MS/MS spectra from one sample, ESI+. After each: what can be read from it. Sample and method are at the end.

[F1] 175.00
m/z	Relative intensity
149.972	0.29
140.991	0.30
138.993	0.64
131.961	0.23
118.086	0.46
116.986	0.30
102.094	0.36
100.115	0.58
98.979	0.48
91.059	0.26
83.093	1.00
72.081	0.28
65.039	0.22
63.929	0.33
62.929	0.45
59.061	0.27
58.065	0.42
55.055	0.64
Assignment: Reads as inorganic or metal-containing ion. This scan alone may not settle the call. Confidence 0.78. Eluted at 7.2 min.

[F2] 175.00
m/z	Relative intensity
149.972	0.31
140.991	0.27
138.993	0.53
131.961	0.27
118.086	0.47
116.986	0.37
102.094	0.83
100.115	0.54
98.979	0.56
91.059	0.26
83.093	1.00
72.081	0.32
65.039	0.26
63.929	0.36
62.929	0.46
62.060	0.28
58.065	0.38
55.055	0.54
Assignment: Reads as inorganic or metal-containing ion. This scan alone may not settle the call. Confidence 0.78. Eluted at 7.1 min.

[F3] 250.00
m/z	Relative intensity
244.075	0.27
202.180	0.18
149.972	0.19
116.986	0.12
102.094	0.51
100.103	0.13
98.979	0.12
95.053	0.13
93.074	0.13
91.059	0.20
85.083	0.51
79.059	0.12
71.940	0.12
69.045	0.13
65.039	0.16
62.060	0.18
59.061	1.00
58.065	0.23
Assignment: Reads as inorganic or metal-containing ion. This scan alone may not settle the call. Confidence 0.78. Eluted at 7.0 min.

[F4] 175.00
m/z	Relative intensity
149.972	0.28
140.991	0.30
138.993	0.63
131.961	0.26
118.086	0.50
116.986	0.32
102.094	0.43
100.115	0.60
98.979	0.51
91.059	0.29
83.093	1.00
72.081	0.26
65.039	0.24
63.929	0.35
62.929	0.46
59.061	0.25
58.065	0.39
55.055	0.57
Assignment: Reads as inorganic or metal-containing ion. This scan alone may not settle the call. Confidence 0.78. Eluted at 7.2 min.

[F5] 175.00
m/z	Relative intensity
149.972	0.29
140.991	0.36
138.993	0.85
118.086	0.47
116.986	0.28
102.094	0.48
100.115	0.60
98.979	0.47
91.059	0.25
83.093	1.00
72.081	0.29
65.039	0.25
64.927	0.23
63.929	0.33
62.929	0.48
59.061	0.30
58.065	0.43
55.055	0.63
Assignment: Reads as inorganic or metal-containing ion. This scan alone may not settle the call. Confidence 0.78. Eluted at 7.2 min.

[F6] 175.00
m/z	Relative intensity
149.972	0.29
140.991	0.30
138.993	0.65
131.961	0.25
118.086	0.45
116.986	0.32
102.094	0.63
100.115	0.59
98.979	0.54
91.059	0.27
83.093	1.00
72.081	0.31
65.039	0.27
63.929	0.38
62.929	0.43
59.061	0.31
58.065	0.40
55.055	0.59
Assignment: Reads as inorganic or metal-containing ion. This scan alone may not settle the call. Confidence 0.78. Eluted at 7.1 min.

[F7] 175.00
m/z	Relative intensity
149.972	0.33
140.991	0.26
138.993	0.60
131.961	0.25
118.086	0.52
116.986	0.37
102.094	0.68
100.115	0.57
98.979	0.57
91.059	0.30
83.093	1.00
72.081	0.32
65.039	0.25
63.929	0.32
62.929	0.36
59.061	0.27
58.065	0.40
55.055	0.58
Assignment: Reads as inorganic or metal-containing ion. This scan alone may not settle the call. Confidence 0.78. Eluted at 7.1 min.

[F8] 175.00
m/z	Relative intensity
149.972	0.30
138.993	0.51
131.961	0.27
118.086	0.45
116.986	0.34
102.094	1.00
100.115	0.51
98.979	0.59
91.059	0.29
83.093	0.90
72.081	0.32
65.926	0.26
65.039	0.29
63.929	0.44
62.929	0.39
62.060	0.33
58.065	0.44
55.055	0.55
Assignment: Reads as inorganic or metal-containing ion. This scan alone may not settle the call. Confidence 0.78. Eluted at 7.0 min.

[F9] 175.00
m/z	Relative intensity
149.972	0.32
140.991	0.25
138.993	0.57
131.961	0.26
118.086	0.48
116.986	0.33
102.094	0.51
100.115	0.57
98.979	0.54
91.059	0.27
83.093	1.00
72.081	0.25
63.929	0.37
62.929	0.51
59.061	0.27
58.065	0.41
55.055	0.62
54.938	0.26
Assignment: Reads as inorganic or metal-containing ion. This scan alone may not settle the call. Confidence 0.78. Eluted at 7.2 min.

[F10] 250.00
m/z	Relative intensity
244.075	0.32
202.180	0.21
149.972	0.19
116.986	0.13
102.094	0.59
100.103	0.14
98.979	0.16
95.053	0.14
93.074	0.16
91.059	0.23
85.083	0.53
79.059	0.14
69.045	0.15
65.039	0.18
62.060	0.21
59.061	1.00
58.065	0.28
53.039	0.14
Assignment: Reads as inorganic or metal-containing ion. This scan alone may not settle the call. Confidence 0.78. Eluted at 7.0 min.

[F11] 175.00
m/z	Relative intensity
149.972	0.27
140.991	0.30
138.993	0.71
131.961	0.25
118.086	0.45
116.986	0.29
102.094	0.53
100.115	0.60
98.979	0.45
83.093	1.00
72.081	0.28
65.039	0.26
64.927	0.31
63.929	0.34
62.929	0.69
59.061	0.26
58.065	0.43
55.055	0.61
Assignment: Reads as inorganic or metal-containing ion. This scan alone may not settle the call. Confidence 0.78. Eluted at 7.1 min.

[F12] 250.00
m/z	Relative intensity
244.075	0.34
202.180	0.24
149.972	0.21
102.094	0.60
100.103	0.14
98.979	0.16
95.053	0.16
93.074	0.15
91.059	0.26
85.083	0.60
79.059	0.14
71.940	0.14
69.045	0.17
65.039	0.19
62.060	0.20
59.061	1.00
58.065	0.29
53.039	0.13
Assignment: Reads as inorganic or metal-containing ion. This scan alone may not settle the call. Confidence 0.78. Eluted at 7.0 min.

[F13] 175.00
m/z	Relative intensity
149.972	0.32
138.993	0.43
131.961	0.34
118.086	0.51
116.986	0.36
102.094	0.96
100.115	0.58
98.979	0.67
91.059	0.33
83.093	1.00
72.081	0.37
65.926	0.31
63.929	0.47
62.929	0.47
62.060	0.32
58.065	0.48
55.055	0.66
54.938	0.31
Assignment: Reads as inorganic or metal-containing ion. This scan alone may not settle the call. Confidence 0.78. Eluted at 7.0 min.

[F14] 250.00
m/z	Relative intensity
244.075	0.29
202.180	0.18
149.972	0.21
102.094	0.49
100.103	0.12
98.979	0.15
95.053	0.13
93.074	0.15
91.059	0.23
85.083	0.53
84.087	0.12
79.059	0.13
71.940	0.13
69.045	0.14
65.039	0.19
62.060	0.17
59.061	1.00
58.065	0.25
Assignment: Reads as inorganic or metal-containing ion. This scan alone may not settle the call. Confidence 0.78. Eluted at 7.0 min.

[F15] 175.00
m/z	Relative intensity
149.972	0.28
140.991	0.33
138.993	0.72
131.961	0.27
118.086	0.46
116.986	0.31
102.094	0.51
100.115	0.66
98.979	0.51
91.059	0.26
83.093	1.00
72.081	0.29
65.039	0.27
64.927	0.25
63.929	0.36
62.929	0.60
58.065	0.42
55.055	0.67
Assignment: Reads as inorganic or metal-containing ion. This scan alone may not settle the call. Confidence 0.78. Eluted at 7.1 min.

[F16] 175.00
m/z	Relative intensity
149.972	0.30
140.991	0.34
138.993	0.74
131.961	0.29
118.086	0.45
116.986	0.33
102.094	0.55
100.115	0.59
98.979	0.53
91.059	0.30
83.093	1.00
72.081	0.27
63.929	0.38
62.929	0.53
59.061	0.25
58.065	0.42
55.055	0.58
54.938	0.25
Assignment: Reads as inorganic or metal-containing ion. This scan alone may not settle the call. Confidence 0.78. Eluted at 7.1 min.

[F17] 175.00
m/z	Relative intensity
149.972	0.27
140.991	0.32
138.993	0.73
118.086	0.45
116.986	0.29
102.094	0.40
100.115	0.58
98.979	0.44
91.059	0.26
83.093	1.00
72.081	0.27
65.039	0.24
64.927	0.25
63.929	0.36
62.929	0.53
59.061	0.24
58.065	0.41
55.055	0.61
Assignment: Reads as inorganic or metal-containing ion. This scan alone may not settle the call. Confidence 0.78. Eluted at 7.2 min.

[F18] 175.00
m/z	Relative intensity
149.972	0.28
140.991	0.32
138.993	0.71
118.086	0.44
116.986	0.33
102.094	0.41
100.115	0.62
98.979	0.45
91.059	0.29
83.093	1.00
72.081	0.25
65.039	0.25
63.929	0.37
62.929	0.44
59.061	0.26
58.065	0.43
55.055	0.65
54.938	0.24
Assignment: Reads as inorganic or metal-containing ion. This scan alone may not settle the call. Confidence 0.78. Eluted at 7.2 min.

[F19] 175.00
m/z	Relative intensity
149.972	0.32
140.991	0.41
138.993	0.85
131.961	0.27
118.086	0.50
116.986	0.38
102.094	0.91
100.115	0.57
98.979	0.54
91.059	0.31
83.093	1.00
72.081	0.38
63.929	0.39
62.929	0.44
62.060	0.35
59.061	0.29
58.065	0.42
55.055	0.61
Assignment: Reads as inorganic or metal-containing ion. This scan alone may not settle the call. Confidence 0.78. Eluted at 7.0 min.

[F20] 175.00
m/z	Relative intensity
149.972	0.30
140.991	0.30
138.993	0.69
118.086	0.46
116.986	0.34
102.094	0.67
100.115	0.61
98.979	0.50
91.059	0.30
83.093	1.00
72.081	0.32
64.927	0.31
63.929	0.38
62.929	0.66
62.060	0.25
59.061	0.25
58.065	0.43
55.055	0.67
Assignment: Reads as inorganic or metal-containing ion. This scan alone may not settle the call. Confidence 0.78. Eluted at 7.1 min.

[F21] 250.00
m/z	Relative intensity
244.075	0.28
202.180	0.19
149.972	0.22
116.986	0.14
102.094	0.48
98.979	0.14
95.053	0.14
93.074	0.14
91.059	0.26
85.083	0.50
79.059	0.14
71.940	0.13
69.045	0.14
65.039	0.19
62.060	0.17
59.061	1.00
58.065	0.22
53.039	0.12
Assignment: Reads as inorganic or metal-containing ion. This scan alone may not settle the call. Confidence 0.78. Eluted at 7.1 min.

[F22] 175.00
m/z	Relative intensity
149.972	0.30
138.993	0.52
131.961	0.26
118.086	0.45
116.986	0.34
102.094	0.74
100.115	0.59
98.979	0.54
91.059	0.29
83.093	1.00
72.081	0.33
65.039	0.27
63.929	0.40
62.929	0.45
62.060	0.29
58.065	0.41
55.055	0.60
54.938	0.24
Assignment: Reads as inorganic or metal-containing ion. This scan alone may not settle the call. Confidence 0.78. Eluted at 7.1 min.

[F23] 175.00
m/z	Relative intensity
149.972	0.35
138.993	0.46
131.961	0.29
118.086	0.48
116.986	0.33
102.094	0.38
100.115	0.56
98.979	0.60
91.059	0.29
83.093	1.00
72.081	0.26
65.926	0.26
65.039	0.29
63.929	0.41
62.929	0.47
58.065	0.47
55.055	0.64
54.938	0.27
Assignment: Reads as inorganic or metal-containing ion. This scan alone may not settle the call. Confidence 0.78. Eluted at 7.2 min.

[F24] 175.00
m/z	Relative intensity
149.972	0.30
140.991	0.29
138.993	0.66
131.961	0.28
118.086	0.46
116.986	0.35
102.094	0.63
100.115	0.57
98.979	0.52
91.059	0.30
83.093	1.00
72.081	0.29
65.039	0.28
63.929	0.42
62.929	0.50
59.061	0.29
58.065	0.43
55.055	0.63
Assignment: Reads as inorganic or metal-containing ion. This scan alone may not settle the call. Confidence 0.78. Eluted at 7.1 min.

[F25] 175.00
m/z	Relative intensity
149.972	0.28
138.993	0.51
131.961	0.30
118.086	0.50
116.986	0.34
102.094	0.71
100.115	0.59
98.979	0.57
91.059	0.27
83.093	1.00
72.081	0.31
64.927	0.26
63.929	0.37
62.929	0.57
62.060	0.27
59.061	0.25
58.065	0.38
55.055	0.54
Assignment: Reads as inorganic or metal-containing ion. This scan alone may not settle the call. Confidence 0.78. Eluted at 7.1 min.

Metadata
Organism listed for the study: Air samples (PM2.5)
Acquired on: Q Exactive HF-X
Extract: water (water-soluble organic compounds)
Material: PM2.5 air particulate
Study: MCOH LC-Orbitrap HRMS ESI+ WSOC Dataset
